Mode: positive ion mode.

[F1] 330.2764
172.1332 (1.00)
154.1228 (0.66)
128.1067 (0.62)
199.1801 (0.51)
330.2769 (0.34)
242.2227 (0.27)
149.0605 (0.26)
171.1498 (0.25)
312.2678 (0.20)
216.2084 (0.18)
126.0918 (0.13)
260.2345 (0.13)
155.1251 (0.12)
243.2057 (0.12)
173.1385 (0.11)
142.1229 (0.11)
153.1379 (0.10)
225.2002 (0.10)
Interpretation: Ranked ion formulas (unconfirmed): C17H36N3O3+ (score 0.55, explains 57%). Top candidate: [M+H]+ of C17H35N3O3. If C17H36N3O3+: assigned ions: 243.2057 C13H27N2O2+, 242.2227 C13H28N3O+, 199.1801 C11H23N2O+, 172.1332 C9H18NO2+, 171.1498 C9H19N2O+, 154.1228 C9H16NO+, 153.1379 C9H17N2+, 149.0605 C9H9O2+, 142.1229 C8H16NO+, 128.1067 C7H14NO+, 126.0918 C7H12NO+. Eluted at 171 s.

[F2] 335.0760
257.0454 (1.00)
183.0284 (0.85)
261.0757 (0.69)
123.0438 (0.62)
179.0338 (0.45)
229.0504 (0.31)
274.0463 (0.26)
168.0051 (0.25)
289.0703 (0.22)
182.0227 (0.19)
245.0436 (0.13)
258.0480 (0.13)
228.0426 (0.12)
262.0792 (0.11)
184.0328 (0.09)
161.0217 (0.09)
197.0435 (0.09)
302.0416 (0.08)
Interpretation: Composition C16H15O8+; not identified further. Class: Flavonoids. Eluted at 174 s.
Annotated peaks: 123.0438 C7H7O2+; 168.0051 C7H4O5+•; 179.0338 C9H7O4+; 183.0284 C8H7O5+; 197.0435 C9H9O5+; 228.0426 C13H8O4+•; 245.0436 C13H9O5+ loss of C3H6O3; 261.0757 C14H13O5+ loss of C2H2O3; 274.0463 C14H10O6+•; 289.0703 C15H13O6+ loss of CH2O2

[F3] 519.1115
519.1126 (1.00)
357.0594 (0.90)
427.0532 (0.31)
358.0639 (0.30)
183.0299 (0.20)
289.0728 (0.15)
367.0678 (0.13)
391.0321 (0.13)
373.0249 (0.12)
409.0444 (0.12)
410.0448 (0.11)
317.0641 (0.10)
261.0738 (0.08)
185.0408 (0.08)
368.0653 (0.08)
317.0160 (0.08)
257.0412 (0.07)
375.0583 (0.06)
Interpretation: Ion formula probably C22H24NaO13+. A better scan would help confirm this. Eluted at 176 s.

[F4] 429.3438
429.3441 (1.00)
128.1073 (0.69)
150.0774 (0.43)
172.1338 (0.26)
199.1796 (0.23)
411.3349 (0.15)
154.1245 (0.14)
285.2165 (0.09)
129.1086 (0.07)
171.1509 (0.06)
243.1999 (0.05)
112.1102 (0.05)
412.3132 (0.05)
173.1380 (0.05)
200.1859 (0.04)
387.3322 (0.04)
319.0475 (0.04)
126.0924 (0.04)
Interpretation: Low-mass fragments fit 150.0774 C6H8N5+, 128.1073 C7H14NO+. Eluted at 192 s.

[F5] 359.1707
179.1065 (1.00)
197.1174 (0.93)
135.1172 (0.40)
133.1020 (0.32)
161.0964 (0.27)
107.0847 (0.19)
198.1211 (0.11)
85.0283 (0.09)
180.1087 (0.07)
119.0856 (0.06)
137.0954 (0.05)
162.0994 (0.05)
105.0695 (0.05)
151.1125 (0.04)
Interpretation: Tentatively CC1(C)CC(OC2OC(CO)C(O)C(O)C2O)CC2(C)OC(=O)C=C12 or a related isomer (C17H26O8, [M+H]+). Class: Organooxygen compounds. Eluted at 195 s.
Structure candidates for C17H26O8 [M+H]+, most likely first: CC1(C)CC(OC2OC(CO)C(O)C(O)C2O)CC2(C)OC(=O)C=C12, p=60%; none of these, p=40%
Annotated peaks: 85.0283 C4H5O2+; 105.0695 C8H9+; 107.0847 C8H11+; 119.0856 C9H11+; 133.1020 C10H13+; 135.1172 C10H15+; 137.0954 C9H13O+; 151.1125 C10H15O+; 161.0964 C11H13O+; 179.1065 C11H15O2+; 197.1174 C11H17O3+

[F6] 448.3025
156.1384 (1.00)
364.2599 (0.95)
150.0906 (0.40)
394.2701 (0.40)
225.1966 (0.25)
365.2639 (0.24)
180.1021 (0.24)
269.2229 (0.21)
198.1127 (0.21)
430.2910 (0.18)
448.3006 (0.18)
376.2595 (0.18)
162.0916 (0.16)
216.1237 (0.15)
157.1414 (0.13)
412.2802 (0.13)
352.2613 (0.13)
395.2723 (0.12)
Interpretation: C21H42N3O7+; most likely C21H41N3O7 as [M+H]+. No structure assigned. Eluted at 197 s.
Annotated peaks: 150.0906 C9H12NO+; 156.1384 C9H18NO+; 162.0916 C10H12NO+; 180.1021 C10H14NO2+; 198.1127 C10H16NO3+; 216.1237 C10H18NO4+; 225.1966 C13H25N2O+; 269.2229 C15H29N2O2+; 364.2599 C20H34N3O3+ loss of CH8O4; 376.2595 C21H34N3O3+ loss of H8O4; 394.2701 C21H36N3O4+ loss of 3 H2O; 412.2802 C21H38N3O5+ loss of 2 H2O; 430.2910 C21H40N3O6+ loss of H2O; 448.3006 C21H42N3O7+ (precursor)

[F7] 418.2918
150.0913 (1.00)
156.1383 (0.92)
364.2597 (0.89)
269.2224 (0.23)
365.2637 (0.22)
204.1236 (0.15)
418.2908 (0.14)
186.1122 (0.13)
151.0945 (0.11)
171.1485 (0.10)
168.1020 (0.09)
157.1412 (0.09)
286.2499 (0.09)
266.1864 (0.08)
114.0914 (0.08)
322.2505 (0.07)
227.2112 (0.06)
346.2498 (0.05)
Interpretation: Losses from the precursor: 3 H2O to 364.2597. Ranked ion formulas (unconfirmed): C20H40N3O6+ (score 0.84, explains 83%). Top candidate: [M+H]+ of C20H39N3O6. If C20H40N3O6+: peaks explained: 364.2597 C20H34N3O3+, 269.2224 C15H29N2O2+, 227.2112 C13H27N2O+, 204.1236 C9H18NO4+, 186.1122 C9H16NO3+, 171.1485 C9H19N2O+, 168.1020 C9H14NO2+, 156.1383 C9H18NO+, 150.0913 C9H12NO+, 114.0914 C6H12NO+. Eluted at 203 s.

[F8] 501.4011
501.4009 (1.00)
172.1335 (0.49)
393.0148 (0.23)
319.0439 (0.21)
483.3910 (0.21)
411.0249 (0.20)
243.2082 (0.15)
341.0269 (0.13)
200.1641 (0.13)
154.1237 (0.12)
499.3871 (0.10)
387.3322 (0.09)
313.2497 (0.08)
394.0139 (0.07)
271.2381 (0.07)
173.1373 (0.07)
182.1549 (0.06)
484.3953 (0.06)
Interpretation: Ion formula probably C26H53N4O5+. Eluted at 212 s.

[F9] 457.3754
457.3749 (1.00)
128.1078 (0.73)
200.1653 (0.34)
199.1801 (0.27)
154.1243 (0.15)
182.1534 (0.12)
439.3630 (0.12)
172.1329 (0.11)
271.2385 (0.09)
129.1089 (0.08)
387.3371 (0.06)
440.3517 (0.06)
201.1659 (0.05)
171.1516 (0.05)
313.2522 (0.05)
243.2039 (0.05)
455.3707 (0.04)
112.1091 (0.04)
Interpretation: C24H49N4O4+; most likely C24H48N4O4 as [M+H]+. No structure assigned. Class: Fatty Acyls. A better scan would help confirm this. Eluted at 218 s.
Annotated peaks: 128.1078 C7H14NO+; 172.1329 C9H18NO2+; 182.1534 C11H20NO+; 199.1801 C11H23N2O+; 200.1653 C11H22NO2+; 271.2385 C15H31N2O2+; 313.2522 C22H33O+; 439.3630 C24H47N4O3+ loss of H2O

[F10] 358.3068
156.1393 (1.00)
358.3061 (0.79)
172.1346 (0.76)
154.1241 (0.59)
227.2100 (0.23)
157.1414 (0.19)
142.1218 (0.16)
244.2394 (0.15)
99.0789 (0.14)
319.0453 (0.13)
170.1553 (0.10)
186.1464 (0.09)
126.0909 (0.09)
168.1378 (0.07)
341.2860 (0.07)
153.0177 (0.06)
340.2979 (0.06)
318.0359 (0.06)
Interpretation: Low-mass fragments fit 168.1378 C10H18NO+, 126.0909 C7H12NO+. Eluted at 221 s.

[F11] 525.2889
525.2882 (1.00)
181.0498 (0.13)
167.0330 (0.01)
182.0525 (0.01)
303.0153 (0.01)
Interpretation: [M+Na]+ of C22H46O12, probably undecaethylene glycol, OCCOCCOCCOCCOCCOCCOCCOCCOCCOCCOCCO. This ion alone may not settle the call. Eluted at 223 s.
Annotated peaks: 167.0330 C8H7O4+; 181.0498 C9H9O4+; 525.2882 C22H46NaO12+ (precursor)

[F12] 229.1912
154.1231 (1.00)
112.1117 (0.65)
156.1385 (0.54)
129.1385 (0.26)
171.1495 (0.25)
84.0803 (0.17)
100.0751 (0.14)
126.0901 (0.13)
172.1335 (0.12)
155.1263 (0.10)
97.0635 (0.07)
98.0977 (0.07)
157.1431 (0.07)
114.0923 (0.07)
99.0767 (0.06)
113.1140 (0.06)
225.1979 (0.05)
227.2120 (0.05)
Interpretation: C12H25N2O2+; most likely C12H24N2O2 as [M+H]+. No structure assigned. Eluted at 230 s.
Annotated peaks: 84.0803 C5H10N+; 100.0751 C5H10NO+; 112.1117 C7H14N+; 129.1385 C7H17N2+; 154.1231 C9H16NO+ loss of C3H9NO; 156.1385 C9H18NO+ loss of C3H7NO; 171.1495 C9H19N2O+ loss of C3H6O; 172.1335 C9H18NO2+ loss of C3H7N

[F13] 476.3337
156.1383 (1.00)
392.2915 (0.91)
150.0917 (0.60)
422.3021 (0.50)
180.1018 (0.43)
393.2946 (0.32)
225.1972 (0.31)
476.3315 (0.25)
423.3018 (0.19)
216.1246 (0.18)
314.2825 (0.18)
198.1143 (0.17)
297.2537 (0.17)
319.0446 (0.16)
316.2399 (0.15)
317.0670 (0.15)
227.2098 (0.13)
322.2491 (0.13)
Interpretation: Ion formula probably C23H46N3O7+. Eluted at 238 s.
Annotated peaks: 150.0917 C9H12NO+; 156.1383 C9H18NO+; 180.1018 C10H14NO2+; 198.1143 C13H14N2+•; 297.2537 C17H33N2O2+; 316.2399 C21H32O2+•; 322.2491 C20H34O3+•; 392.2915 C22H38N3O3+ loss of CH8O4; 422.3021 C23H40N3O4+ loss of 3 H2O; 476.3315 C23H46N3O7+ (precursor)

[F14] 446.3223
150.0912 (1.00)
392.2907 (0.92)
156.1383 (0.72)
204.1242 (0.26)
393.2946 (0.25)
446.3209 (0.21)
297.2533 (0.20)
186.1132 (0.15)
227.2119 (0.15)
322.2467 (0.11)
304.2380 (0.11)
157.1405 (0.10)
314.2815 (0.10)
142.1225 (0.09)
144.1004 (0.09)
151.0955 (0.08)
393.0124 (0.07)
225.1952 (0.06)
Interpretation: Losses from the precursor: 3 H2O to 392.2907. Low-mass fragments fit 156.1383 C9H18NO+, 150.0912 C9H12NO+, 142.1225 C8H16NO+. Eluted at 239 s.

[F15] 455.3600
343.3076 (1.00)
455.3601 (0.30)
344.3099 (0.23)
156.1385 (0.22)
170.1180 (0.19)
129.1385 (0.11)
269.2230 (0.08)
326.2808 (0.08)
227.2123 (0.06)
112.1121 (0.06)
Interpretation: Low-mass fragments fit 170.1180 C9H16NO2+, 156.1385 C9H18NO+, 129.1385 C7H17N2+, 112.1121 C7H14N+. Ranked ion formulas (unconfirmed): C24H47N4O4+ (score 0.17, explains 81%). Eluted at 251 s.

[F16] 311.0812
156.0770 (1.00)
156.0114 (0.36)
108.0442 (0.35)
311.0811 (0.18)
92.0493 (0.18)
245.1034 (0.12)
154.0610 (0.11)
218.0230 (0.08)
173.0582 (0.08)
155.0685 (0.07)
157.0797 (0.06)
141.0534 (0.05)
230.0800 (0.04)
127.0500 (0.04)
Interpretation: [M+H]+ of C12H14N4O4S, probably Sulfadimethoxine, COc1cc(NS(=O)(=O)c2ccc(N)cc2)nc(OC)n1. Class: Benzene and substituted derivatives. Eluted at 263 s.
Structure candidates for C12H14N4O4S [M+H]+, most likely first: Sulfadimethoxine, COc1cc(NS(=O)(=O)c2ccc(N)cc2)nc(OC)n1, p=79%; sulphamoprine, COc1cc(OC)nc(NS(=O)(=O)c2ccc(N)cc2)n1, p=9%; Sulfadoxine, COc1ncnc(NS(=O)(=O)c2ccc(N)cc2)c1OC, p=5%; none of these, p=7%
Annotated peaks: 92.0493 C6H6N+ (piece *c1ccc(N)cc1); 108.0442 C6H6NO+; 127.0500 C5H7N2O2+; 154.0610 C6H8N3O2+ (piece *Nc1cc(OC)nc(OC)n1); 156.0114 C6H6NO2S+ (piece *S(=O)(=O)c1ccc(N)cc1); 156.0770 C6H10N3O2+ (piece *Nc1cc(OC)nc(OC)n1); 218.0230 C6H8N3O4S+ (piece *S(=O)(=O)Nc1cc(OC)nc(OC)n1); 245.1034 C12H13N4O2+ loss of H2O2S; 311.0811 C12H15N4O4S+ (precursor)

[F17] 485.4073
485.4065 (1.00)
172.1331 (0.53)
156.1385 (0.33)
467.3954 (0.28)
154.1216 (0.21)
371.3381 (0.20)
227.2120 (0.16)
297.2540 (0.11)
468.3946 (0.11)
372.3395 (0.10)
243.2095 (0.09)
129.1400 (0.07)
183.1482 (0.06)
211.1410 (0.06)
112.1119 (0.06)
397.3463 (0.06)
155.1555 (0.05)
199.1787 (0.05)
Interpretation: Losses from the precursor: H2O to 467.3954. Low-mass fragments fit 172.1331 C9H18NO2+, 156.1385 C9H18NO+, 112.1119 C7H14N+. Ranked ion formulas (unconfirmed): C26H53N4O4+ (score 0.21, explains 55%). Eluted at 264 s.

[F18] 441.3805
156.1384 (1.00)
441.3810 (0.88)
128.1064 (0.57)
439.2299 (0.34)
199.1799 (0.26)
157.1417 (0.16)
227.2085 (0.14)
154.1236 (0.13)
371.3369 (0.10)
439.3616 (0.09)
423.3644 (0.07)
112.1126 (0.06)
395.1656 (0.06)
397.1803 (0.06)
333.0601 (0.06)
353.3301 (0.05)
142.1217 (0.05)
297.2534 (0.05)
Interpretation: C24H49N4O3+; most likely C24H48N4O3 as [M+H]+. No structure assigned. A better scan would help confirm this. Eluted at 267 s.
Annotated peaks: 112.1126 C7H14N+; 128.1064 C7H14NO+; 142.1217 C8H16NO+; 156.1384 C9H18NO+; 199.1799 C11H23N2O+; 297.2534 C17H33N2O2+; 371.3369 C20H43N4O2+ loss of C4H6O; 441.3810 C24H49N4O3+ (precursor)

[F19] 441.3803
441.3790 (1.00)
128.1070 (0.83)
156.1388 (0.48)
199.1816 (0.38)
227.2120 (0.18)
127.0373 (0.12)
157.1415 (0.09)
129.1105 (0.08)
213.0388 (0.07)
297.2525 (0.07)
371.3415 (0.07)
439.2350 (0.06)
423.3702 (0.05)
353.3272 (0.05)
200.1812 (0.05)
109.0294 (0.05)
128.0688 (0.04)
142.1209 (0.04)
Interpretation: C24H49N4O3+; most likely C24H48N4O3 as [M+H]+. No structure assigned. A better scan would help confirm this. Eluted at 269 s.
Annotated peaks: 127.0373 C4H5N3O2+•; 128.1070 C7H14NO+; 156.1388 C9H18NO+; 227.2120 C13H27N2O+; 297.2525 C17H33N2O2+; 353.3272 C20H41N4O+ loss of C4H8O2; 423.3702 C24H47N4O2+ loss of H2O; 441.3790 C24H49N4O3+ (precursor)

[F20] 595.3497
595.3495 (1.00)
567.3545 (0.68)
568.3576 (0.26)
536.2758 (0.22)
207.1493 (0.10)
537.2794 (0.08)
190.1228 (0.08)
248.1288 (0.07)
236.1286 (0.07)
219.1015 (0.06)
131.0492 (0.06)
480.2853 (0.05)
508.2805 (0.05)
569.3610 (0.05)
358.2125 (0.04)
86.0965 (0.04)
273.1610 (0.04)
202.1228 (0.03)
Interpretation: Ion formula probably C33H47N4O6+. Eluted at 271 s.
Annotated peaks: 86.0965 C5H12N+; 131.0492 C9H7O+; 190.1228 C12H16NO+; 202.1228 C13H16NO+; 207.1493 C12H19N2O+; 219.1015 C13H15O3+; 236.1286 C13H18NO3+; 248.1288 C14H18NO3+; 358.2125 C20H28N3O3+; 480.2853 C28H38N3O4+; 508.2805 C29H38N3O5+ loss of C4H9NO; 536.2758 C30H38N3O6+ loss of C3H9N; 567.3545 C32H47N4O5+ loss of CO; 595.3495 C33H47N4O6+ (precursor)

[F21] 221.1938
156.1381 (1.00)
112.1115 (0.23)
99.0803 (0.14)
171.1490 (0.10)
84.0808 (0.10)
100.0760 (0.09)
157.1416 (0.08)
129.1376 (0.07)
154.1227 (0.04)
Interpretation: No annotation. Eluted at 275 s.

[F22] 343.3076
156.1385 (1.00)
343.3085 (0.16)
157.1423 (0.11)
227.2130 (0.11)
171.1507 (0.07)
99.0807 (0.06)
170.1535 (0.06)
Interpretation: Ranked ion formulas (unconfirmed): C18H39N4O2+ (score 0.76, explains 64%). Top candidate: [M+H]+ of C18H38N4O2. If C18H39N4O2+: fragments: 170.1535 C10H20NO+, 156.1385 C9H18NO+, 99.0807 C6H11O+. Eluted at 275 s.

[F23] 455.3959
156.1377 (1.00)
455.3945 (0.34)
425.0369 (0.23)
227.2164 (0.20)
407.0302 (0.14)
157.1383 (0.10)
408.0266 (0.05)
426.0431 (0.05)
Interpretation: Low-mass fragments fit 156.1377 C9H18NO+. Ranked ion formulas (unconfirmed): C25H51N4O3+ (score 0.13, explains 33%). Eluted at 288 s.

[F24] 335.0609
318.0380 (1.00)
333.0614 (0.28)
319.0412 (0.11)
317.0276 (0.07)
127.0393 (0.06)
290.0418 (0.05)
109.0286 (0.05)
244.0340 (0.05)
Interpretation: Low-mass fragments fit 127.0393 C6H7O3+, 109.0286 C6H5O2+. Eluted at 297 s.

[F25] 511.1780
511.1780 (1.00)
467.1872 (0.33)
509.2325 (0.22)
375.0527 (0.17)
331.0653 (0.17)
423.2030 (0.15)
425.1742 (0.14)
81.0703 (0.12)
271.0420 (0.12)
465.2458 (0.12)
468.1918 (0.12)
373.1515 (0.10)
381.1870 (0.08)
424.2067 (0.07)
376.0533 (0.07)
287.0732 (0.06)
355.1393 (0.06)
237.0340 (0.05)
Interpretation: Losses from the precursor: CO2 to 467.1872. Low-mass fragments fit 81.0703 C6H9+. Eluted at 320 s.

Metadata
Source given for the study: food metagenome
MS platform: maXis
Sample metadata: material: marigold; method: dilution 1x
Dataset: GFOP - subsets - Qemistree
Tags: food, global foodomics
MassIVE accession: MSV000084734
